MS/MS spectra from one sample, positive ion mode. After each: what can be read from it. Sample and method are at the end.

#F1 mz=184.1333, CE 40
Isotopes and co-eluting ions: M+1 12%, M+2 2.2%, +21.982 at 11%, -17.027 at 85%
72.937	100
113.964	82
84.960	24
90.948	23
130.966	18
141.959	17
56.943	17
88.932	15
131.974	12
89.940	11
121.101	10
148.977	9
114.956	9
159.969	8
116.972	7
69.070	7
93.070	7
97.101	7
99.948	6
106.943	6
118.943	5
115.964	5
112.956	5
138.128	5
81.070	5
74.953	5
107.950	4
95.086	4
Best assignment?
Best ion formula, uncertain: C10H18NO2+. Much of the strong signal is not assigned to this ion. Elutes at 6.3 min.

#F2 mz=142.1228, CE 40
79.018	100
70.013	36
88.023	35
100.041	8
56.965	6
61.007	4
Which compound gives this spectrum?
Best ion formula, uncertain: C8H16NO+. This spectrum alone may not be enough to confirm it. Much of the strong signal is not assigned to this ion. The spectrum may be mixed. Elutes at 6.3 min.

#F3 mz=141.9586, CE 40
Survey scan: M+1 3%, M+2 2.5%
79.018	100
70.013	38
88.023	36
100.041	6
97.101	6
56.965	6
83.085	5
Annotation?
No confident formula. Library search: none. Elutes at 6.2 min.

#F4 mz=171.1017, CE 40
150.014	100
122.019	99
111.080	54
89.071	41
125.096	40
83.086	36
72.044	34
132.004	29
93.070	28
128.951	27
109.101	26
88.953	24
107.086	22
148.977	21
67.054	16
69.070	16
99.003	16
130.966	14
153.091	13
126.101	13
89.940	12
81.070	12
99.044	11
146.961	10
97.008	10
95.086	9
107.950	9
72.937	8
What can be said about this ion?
Ion C9H15O3+, likely [M+H]+ of C9H14O3; structure open. Much of the strong signal is not assigned to this ion. The spectrum may be mixed. Elutes at 6.3 min.

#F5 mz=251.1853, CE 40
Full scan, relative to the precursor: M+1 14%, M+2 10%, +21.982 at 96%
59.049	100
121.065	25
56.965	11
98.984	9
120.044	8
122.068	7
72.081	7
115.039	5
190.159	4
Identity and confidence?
Best ion formula, uncertain: C12H27O5+. Confidence 0.59. Elutes at 6.2 min.
Assigned peaks: 121.065 C8H9O+; 115.039 C5H7O3+; 59.049 C3H7O+
Ranked candidates for C12H26O5 [M+H]+: Tetrapropylene glycol, CC(O)COC(C)COC(C)COC(C)CO (38%); none of these (62%)

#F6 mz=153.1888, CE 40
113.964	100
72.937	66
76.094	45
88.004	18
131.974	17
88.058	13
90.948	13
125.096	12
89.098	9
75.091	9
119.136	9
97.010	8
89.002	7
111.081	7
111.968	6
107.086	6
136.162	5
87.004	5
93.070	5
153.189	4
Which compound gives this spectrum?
No confident formula. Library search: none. The spectrum may be mixed. Elutes at 6.3 min.

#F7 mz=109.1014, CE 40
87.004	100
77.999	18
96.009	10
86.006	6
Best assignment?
Ion formula C8H13+; adduct and structure open. Possibly formed in the source. Much of the strong signal is not assigned to this ion. The spectrum may be mixed. Elutes at 6.3 min.

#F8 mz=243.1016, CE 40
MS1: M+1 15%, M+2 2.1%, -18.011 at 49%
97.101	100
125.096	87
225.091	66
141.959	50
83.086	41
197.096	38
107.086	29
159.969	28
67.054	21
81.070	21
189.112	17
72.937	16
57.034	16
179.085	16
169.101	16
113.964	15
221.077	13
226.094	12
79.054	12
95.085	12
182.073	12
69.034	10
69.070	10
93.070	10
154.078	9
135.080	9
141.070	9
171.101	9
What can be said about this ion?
Ion formula C15H15O3+; adduct and structure open. Elutes at 6.3 min.

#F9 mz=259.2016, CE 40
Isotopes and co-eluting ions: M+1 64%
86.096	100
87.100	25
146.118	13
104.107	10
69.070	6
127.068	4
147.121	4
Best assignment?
Low-mass fragments fit 146.118 C7H16NO2+, 104.107 C5H14NO+, 86.096 C5H12N+, 69.070 C5H9+. No confident formula. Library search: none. Elutes at 6.2 min.

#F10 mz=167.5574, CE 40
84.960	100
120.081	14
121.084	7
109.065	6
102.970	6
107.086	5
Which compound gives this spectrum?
No confident formula. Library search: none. The spectrum may be mixed. Elutes at 6.2 min.

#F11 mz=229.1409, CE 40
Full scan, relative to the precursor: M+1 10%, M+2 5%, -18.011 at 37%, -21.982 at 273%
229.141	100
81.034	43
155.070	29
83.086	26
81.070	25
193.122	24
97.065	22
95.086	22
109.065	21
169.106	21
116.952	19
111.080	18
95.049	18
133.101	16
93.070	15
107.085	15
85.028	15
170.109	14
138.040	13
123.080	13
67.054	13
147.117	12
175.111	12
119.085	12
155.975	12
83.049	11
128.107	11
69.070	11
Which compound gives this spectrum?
Low-mass fragments fit 155.070 C8H11O3+. No confident formula. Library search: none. Elutes at 6.2 min.

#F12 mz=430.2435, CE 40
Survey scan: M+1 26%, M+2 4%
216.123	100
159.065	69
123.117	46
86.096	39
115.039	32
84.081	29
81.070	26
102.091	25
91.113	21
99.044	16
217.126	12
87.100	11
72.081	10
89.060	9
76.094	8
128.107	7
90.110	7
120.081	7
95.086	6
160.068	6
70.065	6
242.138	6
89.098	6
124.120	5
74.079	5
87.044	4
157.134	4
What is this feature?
Best ion formula, uncertain: C21H36NO8+. Confidence 0.58. Elutes at 6.2 min.
Assigned peaks: 242.138 C12H20NO4+; 216.123 C10H18NO4+; 159.065 C7H11O4+; 128.107 C7H14NO+; 123.117 C9H15+; 120.081 C8H10N+; 115.039 C5H7O3+; 102.091 C5H12NO+; 99.044 C5H7O2+; 95.086 C7H11+; 89.060 C4H9O2+; 87.044 C4H7O2+; 86.096 C5H12N+; 84.081 C5H10N+; 81.070 C6H9+; 72.081 C4H10N+; 70.065 C4H8N+
Ranked candidates for C21H35NO8 [M+H]+: CC1(C)CC(OC(=O)CCCC(=O)O)CC(C)(C)N1CCOC(=O)CCCC(=O)O (in silico) (14%); none of these (86%)

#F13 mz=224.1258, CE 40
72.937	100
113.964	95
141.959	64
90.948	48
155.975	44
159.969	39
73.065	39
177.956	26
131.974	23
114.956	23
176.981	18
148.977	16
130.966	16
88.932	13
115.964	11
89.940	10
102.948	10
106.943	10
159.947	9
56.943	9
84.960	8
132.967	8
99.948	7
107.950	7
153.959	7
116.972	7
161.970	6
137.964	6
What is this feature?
Low-mass fragments fit 73.065 C4H9O+. No confident formula. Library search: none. The spectrum may be mixed. Elutes at 6.3 min.

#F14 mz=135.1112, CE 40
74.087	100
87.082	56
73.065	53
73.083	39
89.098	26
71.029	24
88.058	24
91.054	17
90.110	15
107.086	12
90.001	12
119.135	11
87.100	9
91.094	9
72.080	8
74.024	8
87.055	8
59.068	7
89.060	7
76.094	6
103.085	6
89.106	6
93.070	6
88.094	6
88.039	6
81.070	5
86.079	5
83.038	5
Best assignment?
Low-mass fragments fit 73.065 C4H9O+. No confident formula. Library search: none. The spectrum may be mixed. Elutes at 6.3 min.

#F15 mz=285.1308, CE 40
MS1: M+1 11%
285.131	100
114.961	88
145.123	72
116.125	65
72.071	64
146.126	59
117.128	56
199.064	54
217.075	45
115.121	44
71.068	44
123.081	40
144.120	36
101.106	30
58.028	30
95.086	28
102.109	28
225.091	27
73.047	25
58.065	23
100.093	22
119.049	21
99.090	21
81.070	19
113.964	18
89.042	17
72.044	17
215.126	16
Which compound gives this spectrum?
Low-mass fragments fit 123.081 C8H11O+, 119.049 C8H7O+, 95.086 C7H11+, 81.070 C6H9+, 58.065 C3H8N+. No confident formula. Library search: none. Elutes at 6.3 min.

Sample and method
Sample origin: Caenorhabditis elegans
Extract: Unfractionated
Treatment: heat shock
Method: positive mode
Title: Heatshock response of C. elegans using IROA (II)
